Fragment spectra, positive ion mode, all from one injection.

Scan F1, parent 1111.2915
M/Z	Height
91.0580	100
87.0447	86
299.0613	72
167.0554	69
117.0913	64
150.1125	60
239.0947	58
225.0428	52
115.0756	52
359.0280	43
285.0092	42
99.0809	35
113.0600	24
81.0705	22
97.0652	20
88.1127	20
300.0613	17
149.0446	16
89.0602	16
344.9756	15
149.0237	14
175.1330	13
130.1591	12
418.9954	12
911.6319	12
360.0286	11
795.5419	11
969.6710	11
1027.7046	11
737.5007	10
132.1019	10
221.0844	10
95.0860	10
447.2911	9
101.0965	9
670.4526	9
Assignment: By mass alone: 150.1125 C6H16NO3+, 130.1591 C8H20N+, 89.0602 C4H9O2+, 88.1127 C5H14N+, 87.0447 C4H7O2+, 81.0705 C6H9+. Possible markers: 89.0602 (polyethylene glycol unit). Eluted at 81.4 min.

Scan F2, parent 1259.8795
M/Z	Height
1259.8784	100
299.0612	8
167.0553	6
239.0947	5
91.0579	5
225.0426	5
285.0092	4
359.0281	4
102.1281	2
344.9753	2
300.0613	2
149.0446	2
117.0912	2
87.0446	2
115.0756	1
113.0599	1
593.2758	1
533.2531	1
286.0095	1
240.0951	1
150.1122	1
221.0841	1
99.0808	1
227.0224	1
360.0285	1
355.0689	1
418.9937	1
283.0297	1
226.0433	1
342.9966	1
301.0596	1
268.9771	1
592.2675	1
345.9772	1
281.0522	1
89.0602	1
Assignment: Reads as siloxane background ion. Eluted at 81.1 min.

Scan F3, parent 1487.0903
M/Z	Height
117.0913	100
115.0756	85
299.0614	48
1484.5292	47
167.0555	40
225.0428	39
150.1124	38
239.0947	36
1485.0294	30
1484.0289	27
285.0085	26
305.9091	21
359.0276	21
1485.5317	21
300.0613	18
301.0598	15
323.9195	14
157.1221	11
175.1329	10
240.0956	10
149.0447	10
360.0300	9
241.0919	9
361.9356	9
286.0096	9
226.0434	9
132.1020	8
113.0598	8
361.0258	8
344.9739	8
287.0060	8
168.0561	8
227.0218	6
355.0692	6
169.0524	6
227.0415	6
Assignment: Tentative composition C75H156NO26+. This spectrum alone may not be enough to confirm it. Eluted at 81.5 min.
Peak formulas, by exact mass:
113.0598: C6H9O2+
115.0756: C6H11O2+
117.0913: C6H13O2+
149.0447: C5H9O5+
150.1124: C6H16NO3+
157.1221: C9H17O2+
167.0555: C5H11O6+
175.1329: C9H19O3+
227.0415: C6H11O9+
241.0919: C8H17O8+
285.0085: C7H9O12+
287.0060: C10H7O10+
355.0692: C15H15O10+
359.0276: C13H11O12+
361.0258: C9H13O15+
361.9356: C2H4NO20+

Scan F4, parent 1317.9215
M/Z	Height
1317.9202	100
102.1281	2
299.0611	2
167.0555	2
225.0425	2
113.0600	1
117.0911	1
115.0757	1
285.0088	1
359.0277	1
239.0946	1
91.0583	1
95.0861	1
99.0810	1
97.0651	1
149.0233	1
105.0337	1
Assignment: Reads as siloxane background ion. Eluted at 81.3 min.

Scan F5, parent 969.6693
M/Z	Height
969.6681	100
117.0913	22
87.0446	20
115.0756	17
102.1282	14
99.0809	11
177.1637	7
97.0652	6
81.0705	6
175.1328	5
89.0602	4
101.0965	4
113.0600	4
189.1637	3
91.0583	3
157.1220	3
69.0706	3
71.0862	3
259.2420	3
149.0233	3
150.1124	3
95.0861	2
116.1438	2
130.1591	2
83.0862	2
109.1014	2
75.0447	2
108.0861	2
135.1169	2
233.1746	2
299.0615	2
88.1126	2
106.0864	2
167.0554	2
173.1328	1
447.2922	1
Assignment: Tentative composition C48H98NaO17+. Eluted at 81.3 min.
Peak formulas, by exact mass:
69.0706: C5H9+
71.0862: C5H11+
75.0447: C3H7O2+
81.0705: C6H9+
83.0862: C6H11+
87.0446: C4H7O2+
89.0602: C4H9O2+
95.0861: C7H11+
97.0652: C6H9O+
99.0809: C6H11O+
101.0965: C6H13O+
109.1014: C8H13+
113.0600: C6H9O2+
115.0756: C6H11O2+
117.0913: C6H13O2+
135.1169: C10H15+
157.1220: C9H17O2+
167.0554: C5H11O6+
173.1328: C13H17+
175.1328: C9H19O3+
233.1746: C12H25O4+
969.6681: C48H98NaO17+ precursor

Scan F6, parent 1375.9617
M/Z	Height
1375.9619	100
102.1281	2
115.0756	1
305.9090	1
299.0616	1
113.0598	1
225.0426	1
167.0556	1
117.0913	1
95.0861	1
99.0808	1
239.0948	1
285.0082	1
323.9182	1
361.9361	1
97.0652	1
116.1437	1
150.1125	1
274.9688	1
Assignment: Reads as siloxane background ion. Eluted at 81.2 min.

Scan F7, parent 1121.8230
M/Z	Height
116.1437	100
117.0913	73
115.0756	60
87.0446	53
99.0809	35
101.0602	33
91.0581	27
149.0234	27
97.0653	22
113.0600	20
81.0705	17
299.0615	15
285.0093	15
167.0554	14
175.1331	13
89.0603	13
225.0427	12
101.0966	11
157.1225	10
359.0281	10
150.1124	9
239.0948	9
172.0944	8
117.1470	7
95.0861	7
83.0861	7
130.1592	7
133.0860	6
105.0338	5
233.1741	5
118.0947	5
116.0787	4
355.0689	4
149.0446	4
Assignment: By mass alone: 150.1124 C6H16NO3+, 130.1592 C8H20N+, 116.1437 C7H18N+, 89.0603 C4H9O2+, 87.0446 C4H7O2+, 83.0861 C6H11+, 81.0705 C6H9+. Eluted at 81.6 min.

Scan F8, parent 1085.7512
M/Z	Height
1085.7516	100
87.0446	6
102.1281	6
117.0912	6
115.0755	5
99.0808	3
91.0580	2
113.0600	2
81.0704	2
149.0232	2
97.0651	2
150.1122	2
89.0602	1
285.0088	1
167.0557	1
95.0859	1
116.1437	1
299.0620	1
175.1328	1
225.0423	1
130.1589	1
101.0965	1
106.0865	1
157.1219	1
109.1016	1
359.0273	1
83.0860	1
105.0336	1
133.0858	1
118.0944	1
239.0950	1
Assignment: By mass alone: 150.1122 C6H16NO3+, 130.1589 C8H20N+, 116.1437 C7H18N+, 106.0865 C4H12NO2+, 102.1281 C6H16N+, 89.0602 C4H9O2+, 87.0446 C4H7O2+, 83.0860 C6H11+. Possible markers: 89.0602 (polyethylene glycol unit). Eluted at 81.2 min.

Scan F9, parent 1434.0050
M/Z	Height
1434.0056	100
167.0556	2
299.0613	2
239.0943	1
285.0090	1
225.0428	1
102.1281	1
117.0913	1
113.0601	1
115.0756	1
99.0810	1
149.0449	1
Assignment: Reads as siloxane background ion. Eluted at 81.4 min.

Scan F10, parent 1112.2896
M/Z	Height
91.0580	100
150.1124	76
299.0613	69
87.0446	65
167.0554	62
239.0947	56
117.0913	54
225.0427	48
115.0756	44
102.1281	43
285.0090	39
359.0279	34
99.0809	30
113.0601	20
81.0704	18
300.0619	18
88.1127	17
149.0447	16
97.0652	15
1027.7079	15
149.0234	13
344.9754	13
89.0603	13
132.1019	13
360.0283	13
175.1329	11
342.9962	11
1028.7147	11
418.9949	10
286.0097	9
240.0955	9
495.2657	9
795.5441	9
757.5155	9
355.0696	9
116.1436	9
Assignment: By mass alone: 150.1124 C6H16NO3+, 116.1436 C7H18N+, 102.1281 C6H16N+, 89.0603 C4H9O2+, 88.1127 C5H14N+, 87.0446 C4H7O2+. Eluted at 81.2 min.

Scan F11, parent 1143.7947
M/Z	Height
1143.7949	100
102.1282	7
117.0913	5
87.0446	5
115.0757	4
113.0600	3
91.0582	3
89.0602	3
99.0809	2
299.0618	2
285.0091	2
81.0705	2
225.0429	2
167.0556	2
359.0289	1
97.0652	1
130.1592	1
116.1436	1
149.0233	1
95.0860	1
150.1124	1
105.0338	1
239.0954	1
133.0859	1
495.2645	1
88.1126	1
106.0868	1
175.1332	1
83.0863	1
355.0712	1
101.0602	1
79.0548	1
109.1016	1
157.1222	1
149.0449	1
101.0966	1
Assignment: By mass alone: 150.1124 C6H16NO3+, 130.1592 C8H20N+, 116.1436 C7H18N+, 106.0868 C4H12NO2+, 102.1282 C6H16N+, 89.0602 C4H9O2+, 88.1126 C5H14N+, 87.0446 C4H7O2+, 83.0863 C6H11+, 81.0705 C6H9+. Possible markers: 89.0602 (polyethylene glycol unit). Eluted at 81.0 min.

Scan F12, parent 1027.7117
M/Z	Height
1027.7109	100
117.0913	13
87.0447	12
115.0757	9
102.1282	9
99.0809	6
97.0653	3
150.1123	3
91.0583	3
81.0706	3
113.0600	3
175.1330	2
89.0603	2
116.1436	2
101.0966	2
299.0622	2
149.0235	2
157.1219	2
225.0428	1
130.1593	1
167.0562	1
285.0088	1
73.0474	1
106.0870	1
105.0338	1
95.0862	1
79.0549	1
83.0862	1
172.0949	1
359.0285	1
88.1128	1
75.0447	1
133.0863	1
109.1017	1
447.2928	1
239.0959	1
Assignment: Tentative composition C51H104NaO18+. Eluted at 81.3 min.
Peak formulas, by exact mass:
75.0447: C3H7O2+
79.0549: C6H7+
81.0706: C6H9+
83.0862: C6H11+
87.0447: C4H7O2+
89.0603: C4H9O2+
95.0862: C7H11+
97.0653: C6H9O+
99.0809: C6H11O+
101.0966: C6H13O+
105.0338: C7H5O+
109.1017: C8H13+
113.0600: C6H9O2+
115.0757: C6H11O2+
117.0913: C6H13O2+
157.1219: C9H17O2+
167.0562: C5H11O6+
175.1330: C9H19O3+
1027.7109: C51H104NaO18+ precursor

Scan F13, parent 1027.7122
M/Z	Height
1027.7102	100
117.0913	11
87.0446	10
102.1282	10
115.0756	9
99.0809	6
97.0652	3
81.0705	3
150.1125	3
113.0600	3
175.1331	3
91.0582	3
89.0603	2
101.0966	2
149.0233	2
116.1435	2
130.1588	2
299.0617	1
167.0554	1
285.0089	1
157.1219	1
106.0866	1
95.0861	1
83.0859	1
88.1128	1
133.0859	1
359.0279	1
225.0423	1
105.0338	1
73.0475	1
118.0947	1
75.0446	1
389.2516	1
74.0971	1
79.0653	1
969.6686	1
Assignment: Tentative composition C51H104NaO18+. Eluted at 80.9 min.
Peak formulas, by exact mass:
75.0446: C3H7O2+
81.0705: C6H9+
83.0859: C6H11+
87.0446: C4H7O2+
89.0603: C4H9O2+
95.0861: C7H11+
97.0652: C6H9O+
99.0809: C6H11O+
101.0966: C6H13O+
105.0338: C7H5O+
113.0600: C6H9O2+
115.0756: C6H11O2+
117.0913: C6H13O2+
157.1219: C9H17O2+
167.0554: C5H11O6+
175.1331: C9H19O3+
225.0423: C10H9O6+
1027.7102: C51H104NaO18+ precursor

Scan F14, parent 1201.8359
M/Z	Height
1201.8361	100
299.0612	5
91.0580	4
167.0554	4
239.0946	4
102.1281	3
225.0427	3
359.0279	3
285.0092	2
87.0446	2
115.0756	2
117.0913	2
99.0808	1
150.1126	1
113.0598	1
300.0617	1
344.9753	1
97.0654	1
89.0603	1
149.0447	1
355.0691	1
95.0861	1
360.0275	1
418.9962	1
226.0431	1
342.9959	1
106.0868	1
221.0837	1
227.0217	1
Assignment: Reads as siloxane background ion. Eluted at 81.5 min.

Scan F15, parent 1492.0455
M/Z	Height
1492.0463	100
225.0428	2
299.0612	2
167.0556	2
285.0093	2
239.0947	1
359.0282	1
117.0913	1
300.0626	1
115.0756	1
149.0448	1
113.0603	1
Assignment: Reads as siloxane background ion. Eluted at 81.5 min.

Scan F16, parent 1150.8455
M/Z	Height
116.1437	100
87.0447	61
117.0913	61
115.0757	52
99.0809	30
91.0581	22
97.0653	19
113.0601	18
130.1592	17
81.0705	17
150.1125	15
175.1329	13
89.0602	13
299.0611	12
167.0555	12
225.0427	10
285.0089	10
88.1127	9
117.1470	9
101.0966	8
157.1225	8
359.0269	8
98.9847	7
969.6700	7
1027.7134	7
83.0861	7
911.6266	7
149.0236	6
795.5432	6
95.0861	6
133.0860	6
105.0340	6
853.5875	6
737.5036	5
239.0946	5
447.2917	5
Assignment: By mass alone: 150.1125 C6H16NO3+, 130.1592 C8H20N+, 116.1437 C7H18N+, 89.0602 C4H9O2+, 88.1127 C5H14N+, 87.0447 C4H7O2+, 83.0861 C6H11+, 81.0705 C6H9+. Eluted at 80.9 min.

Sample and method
Species: Theonella swinhoei
Acquired on: Q Exactive
Study design: Extracts of whole Theonella swinhoei (yellow chemotype) sponge were compared with two Entotheonella-enriched cell fractions obtained by differential centrifugation. The aim is to link the sponge's polyketides and modified peptides to the Entotheonella symbiont.
Run details: strain: yellow chemotype
Project: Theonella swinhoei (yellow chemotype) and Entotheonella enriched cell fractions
